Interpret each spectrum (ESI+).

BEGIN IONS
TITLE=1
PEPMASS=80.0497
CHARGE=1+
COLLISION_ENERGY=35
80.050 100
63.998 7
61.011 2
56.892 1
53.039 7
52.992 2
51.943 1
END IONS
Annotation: Tentative composition C5H6N+. Observed at 1.6 min.

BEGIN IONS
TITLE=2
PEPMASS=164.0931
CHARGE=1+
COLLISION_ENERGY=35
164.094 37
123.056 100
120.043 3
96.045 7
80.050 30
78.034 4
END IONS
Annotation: Tentative composition C7H10N5+. Some main peaks are unassigned, so the spectrum may be mixed. Observed at 1.6 min.

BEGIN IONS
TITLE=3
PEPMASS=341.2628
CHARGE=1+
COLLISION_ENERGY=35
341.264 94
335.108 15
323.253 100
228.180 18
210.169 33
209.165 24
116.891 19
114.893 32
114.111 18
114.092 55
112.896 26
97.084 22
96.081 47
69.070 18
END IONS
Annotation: The ion is C18H34N3O3+. What was isolated is the M+1 isotope of that ion. Observed at 1.6 min.

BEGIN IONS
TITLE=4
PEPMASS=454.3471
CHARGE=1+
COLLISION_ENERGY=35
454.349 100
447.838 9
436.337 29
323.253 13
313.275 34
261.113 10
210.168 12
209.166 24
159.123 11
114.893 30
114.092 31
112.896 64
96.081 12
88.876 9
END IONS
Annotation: Tentative composition C24H45N4O4+. What was isolated is the M+1 isotope of that ion. Observed at 1.6 min.

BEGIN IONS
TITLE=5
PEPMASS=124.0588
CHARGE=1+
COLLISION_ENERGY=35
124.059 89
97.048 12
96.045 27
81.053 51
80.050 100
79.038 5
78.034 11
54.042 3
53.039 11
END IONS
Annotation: Likely formula C6H6N2O ([M+H]+, ion C6H7N2O+). What was isolated is the M+1 isotope of that ion. Confidence 0.80. Observed at 1.6 min.

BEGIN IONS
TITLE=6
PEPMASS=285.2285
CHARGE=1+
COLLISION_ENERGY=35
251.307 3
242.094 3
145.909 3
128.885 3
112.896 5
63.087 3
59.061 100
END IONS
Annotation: Formula candidates: C14H29N4O2+ (score 0.16, explains 47%). Observed at 1.6 min.

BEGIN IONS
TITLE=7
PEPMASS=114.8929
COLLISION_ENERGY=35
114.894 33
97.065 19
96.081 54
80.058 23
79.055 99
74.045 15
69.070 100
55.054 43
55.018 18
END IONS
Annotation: Not annotated. Observed at 1.6 min.

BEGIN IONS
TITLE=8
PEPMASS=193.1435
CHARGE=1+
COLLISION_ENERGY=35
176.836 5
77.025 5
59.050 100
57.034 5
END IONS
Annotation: Assigned ions: 59.050 C3H7O+, 57.034 C3H5O+. Likely formula C9H20O4 ([M+H]+, ion C9H21O4+). Confidence 0.75. Observed at 1.6 min.
Chance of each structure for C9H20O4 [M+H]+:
- 2-[2-(2-hydroxypropoxy)propoxy]propan-1-ol, CC(O)COC(C)COC(C)CO 0.11
- something else 0.89

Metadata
Sample origin: Vibrio cholerae
Acquired on: Thermo Fusion Orbitrap
Study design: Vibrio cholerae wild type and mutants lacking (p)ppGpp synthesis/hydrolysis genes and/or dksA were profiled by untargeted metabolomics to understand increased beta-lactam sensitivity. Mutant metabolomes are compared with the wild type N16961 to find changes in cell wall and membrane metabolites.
Strain: N16961 background
Method: hilic pos
Material: bacterial cells
This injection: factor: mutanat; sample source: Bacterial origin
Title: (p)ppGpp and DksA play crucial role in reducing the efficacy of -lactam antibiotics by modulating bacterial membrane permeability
